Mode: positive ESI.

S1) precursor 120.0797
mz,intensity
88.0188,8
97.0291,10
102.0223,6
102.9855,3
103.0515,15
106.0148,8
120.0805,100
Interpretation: Tentative composition C8H10N+. Possibly formed in the source. It comes off at 48 s.

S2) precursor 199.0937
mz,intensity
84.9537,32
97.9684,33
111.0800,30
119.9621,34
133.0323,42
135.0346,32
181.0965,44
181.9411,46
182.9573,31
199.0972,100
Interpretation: Tentative composition C10H15O4+. This scan alone may not settle the call. Some main peaks are unassigned, so the spectrum may be mixed. It comes off at 105 s.

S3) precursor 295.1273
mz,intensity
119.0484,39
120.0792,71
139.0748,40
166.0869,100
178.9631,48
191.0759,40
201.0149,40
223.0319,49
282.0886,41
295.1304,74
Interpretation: Tentative composition C14H19N2O5+. This scan alone may not settle the call. Some main peaks are unassigned, so the spectrum may be mixed. It comes off at 127 s.

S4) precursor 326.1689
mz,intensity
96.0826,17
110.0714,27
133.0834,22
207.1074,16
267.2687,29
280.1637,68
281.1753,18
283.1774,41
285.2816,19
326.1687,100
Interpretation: Tentative composition C15H24N3O5+. This spectrum alone may not be enough to confirm it. It comes off at 128 s.

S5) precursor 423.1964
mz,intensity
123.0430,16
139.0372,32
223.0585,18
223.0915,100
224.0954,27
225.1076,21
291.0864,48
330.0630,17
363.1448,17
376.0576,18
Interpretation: Tentative composition C20H32NaO8+. This spectrum alone may not be enough to confirm it. Confidence 0.55. It comes off at 130 s.
Peak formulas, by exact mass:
- m/z 363.1448 C17H24NaO7+
- m/z 291.0864 C13H16NaO6+
- m/z 225.1076 C10H18NaO4+
- m/z 223.0915 C10H16NaO4+

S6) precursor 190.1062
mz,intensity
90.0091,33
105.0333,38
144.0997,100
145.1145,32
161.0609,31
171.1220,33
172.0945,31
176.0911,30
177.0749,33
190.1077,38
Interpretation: Tentative composition C8H16NO4+. This scan alone may not settle the call. Some main peaks are unassigned, so the spectrum may be mixed. It comes off at 131 s.

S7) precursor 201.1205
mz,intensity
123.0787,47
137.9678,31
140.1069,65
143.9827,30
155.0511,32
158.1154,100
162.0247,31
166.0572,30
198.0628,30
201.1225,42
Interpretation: The ion is C9H17N2O3+. This scan alone may not settle the call. Some main peaks are unassigned, so the spectrum may be mixed. It comes off at 135 s.

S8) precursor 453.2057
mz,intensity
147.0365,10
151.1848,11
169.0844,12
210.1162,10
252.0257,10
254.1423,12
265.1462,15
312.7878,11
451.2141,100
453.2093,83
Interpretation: Tentative composition C18H38KO10+. This ion alone may not settle the call. Some main peaks are unassigned, so the spectrum may be mixed. It comes off at 156 s.

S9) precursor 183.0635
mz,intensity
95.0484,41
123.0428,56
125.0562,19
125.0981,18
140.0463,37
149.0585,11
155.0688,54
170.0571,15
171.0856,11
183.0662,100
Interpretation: [M+H]+ of C9H10O4; best candidate, uncertain: Syringaldehyde, COc1cc(C=O)cc(OC)c1O. It comes off at 165 s.

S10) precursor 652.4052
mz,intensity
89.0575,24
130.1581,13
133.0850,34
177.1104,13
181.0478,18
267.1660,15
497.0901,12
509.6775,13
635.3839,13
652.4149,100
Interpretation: Tentative composition C28H62NO15+. This ion alone may not settle the call. It comes off at 180 s.

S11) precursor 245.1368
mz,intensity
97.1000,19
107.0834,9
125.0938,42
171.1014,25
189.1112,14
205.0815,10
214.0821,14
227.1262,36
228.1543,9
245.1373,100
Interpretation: Tentative composition C12H21O5+. This scan alone may not settle the call. It comes off at 183 s.

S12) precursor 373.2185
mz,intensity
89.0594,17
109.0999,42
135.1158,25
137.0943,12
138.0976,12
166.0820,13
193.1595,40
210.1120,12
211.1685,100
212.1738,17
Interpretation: Tentative composition C19H33O7+. Confidence 0.57. It comes off at 189 s.
Peak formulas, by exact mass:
- m/z 211.1685 C13H23O2+
- m/z 193.1595 C13H21O+
- m/z 137.0943 C9H13O+
- m/z 135.1158 C10H15+
- m/z 109.0999 C8H13+
- m/z 89.0594 C4H9O2+

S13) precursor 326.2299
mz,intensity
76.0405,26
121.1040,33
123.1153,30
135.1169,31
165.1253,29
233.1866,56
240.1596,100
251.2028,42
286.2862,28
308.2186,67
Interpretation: Tentative composition C18H32NO4+. This ion alone may not settle the call. It comes off at 226 s.

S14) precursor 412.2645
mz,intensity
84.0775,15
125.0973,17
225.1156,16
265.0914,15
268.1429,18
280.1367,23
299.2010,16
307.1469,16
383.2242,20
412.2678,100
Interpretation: The ion is C20H39NNaO6+. This ion alone may not settle the call. It comes off at 234 s.

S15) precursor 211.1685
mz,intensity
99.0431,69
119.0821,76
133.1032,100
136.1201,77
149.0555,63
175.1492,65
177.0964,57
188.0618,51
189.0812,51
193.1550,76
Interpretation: Tentative composition C13H23O2+. Some main peaks are unassigned, so the spectrum may be mixed. It comes off at 237 s.

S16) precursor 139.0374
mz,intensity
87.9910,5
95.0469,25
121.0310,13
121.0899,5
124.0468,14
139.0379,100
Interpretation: Tentative composition C7H7O3+. This scan alone may not settle the call. It comes off at 259 s.

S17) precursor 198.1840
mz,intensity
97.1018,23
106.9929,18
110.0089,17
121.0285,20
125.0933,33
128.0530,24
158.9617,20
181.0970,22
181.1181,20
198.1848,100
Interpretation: Tentative composition C12H24NO+. This ion alone may not settle the call. Some main peaks are unassigned, so the spectrum may be mixed. It comes off at 265 s.

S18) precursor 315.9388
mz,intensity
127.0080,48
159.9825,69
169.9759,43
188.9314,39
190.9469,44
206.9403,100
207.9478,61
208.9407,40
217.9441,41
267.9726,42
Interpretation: Likely inorganic or metal-containing ion. This scan alone may not settle the call. Confidence 0.70. It comes off at 268 s.

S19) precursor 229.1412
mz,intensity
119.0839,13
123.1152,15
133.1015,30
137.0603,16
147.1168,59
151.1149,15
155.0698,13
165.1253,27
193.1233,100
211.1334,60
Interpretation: Ion C12H21O4+, likely [M+H]+ of C12H20O4; structure open. Confidence 0.71. It comes off at 284 s.
Peak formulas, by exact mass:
- m/z 211.1334 C12H19O3+
- m/z 193.1233 C12H17O2+
- m/z 165.1253 C11H17O+
- m/z 155.0698 C8H11O3+
- m/z 147.1168 C11H15+
- m/z 133.1015 C10H13+
- m/z 123.1152 C9H15+
- m/z 119.0839 C9H11+

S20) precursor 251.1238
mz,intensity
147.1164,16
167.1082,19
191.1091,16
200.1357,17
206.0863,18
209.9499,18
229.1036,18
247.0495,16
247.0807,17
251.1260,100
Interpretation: Tentative composition C12H20NaO4+. This ion alone may not settle the call. Some main peaks are unassigned, so the spectrum may be mixed. It comes off at 285 s.

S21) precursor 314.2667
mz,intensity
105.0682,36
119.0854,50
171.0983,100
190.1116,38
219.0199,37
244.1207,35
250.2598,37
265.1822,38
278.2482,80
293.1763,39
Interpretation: Tentative composition C18H36NO3+. This scan alone may not settle the call. Some main peaks are unassigned, so the spectrum may be mixed. It comes off at 288 s.

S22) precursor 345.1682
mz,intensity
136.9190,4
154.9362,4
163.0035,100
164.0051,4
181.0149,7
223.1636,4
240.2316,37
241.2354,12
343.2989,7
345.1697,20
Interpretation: Ion C15H30NaO5S+, likely [M+Na]+ of C15H30O5S; structure open. This scan alone may not settle the call. Confidence 0.84. It comes off at 298 s.

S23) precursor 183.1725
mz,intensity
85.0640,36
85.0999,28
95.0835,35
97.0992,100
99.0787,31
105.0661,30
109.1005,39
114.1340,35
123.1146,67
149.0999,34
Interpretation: Tentative composition C12H23O+. It comes off at 302 s.

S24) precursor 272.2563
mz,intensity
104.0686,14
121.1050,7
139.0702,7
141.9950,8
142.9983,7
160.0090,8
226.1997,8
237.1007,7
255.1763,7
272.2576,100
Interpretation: Tentative composition C16H34NO2+. This scan alone may not settle the call. It comes off at 302 s.

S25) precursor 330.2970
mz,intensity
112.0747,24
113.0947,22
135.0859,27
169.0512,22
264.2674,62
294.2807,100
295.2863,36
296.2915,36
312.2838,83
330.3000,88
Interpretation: Tentative composition C19H40NO3+. This scan alone may not settle the call. It comes off at 315 s.

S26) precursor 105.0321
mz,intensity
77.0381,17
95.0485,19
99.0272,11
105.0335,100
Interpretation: Tentative composition C7H5O+. Possibly formed in the source. It comes off at 332 s.

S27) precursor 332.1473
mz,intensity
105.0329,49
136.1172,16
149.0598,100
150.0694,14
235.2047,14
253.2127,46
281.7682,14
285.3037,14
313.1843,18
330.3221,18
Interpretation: The ion is C18H22NO5+. This scan alone may not settle the call. Some main peaks are unassigned, so the spectrum may be mixed. It comes off at 333 s.

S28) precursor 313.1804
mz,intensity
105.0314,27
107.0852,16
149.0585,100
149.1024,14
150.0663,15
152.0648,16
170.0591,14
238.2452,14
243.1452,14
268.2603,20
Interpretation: Tentative composition C20H25O3+. Some main peaks are unassigned, so the spectrum may be mixed. It comes off at 342 s.

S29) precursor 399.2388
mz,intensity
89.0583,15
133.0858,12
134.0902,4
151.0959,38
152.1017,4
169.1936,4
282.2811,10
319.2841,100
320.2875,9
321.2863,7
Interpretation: [M+H]+ of C18H38O7S; a weak lead is 2-[2-(2-dodecoxyethoxy)ethoxy]ethyl hydrogen sulfate, CCCCCCCCCCCCOCCOCCOCCOS(=O)(=O)O or something close to it. Class: Organic sulfuric acids and derivatives. Confidence 0.53. It comes off at 345 s.
Candidates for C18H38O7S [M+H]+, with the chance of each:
- 2-[2-(2-dodecoxyethoxy)ethoxy]ethyl hydrogen sulfate, CCCCCCCCCCCCOCCOCCOCCOS(=O)(=O)O, p=0.53
- none of these, p=0.47
Peak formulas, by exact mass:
- m/z 319.2841 C18H39O4+
- m/z 169.1936 C12H25+
- m/z 151.0959 C6H15O4+
- m/z 133.0858 C6H13O3+
- m/z 89.0583 C4H9O2+

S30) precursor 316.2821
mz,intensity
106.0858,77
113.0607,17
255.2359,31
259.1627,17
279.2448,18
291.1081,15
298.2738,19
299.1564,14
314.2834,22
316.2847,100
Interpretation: Tentative composition C18H38NO3+. This scan alone may not settle the call. Some main peaks are unassigned, so the spectrum may be mixed. It comes off at 361 s.

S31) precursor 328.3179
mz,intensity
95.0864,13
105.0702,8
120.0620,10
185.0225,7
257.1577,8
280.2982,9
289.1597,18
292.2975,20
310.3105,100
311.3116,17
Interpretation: Tentative composition C20H42NO2+. Confidence 0.61. It comes off at 364 s.
Peak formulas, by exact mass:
- m/z 310.3105 C20H40NO+
- m/z 292.2975 C20H38N+
- m/z 280.2982 C19H38N+
- m/z 105.0702 C8H9+
- m/z 95.0864 C7H11+

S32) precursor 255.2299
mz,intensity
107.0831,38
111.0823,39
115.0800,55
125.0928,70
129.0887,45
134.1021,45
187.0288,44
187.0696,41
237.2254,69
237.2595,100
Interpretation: Tentative composition C16H31O2+. Some main peaks are unassigned, so the spectrum may be mixed. It comes off at 364 s.

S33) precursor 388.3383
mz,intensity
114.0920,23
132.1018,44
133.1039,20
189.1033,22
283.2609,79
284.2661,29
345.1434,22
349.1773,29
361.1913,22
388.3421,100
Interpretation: Tentative composition C22H46NO4+. This scan alone may not settle the call. It comes off at 365 s.

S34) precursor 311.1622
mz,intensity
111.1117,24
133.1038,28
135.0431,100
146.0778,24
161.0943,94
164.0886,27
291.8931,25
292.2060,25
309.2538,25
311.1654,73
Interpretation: [M+H]+ of C20H22O3; best candidate, uncertain: Avobenzone, COc1ccc(C(=O)CC(=O)c2ccc(C(C)(C)C)cc2)cc1. Some main peaks are unassigned, so the spectrum may be mixed. It comes off at 370 s.

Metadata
Species: Homo sapiens
MS platform: maXis
Extract: ethanol-water (1:1)
Method: maXis Impact, ESI positive
Time: 4 months after first collection (Time2)
Material: hand skin swab
Data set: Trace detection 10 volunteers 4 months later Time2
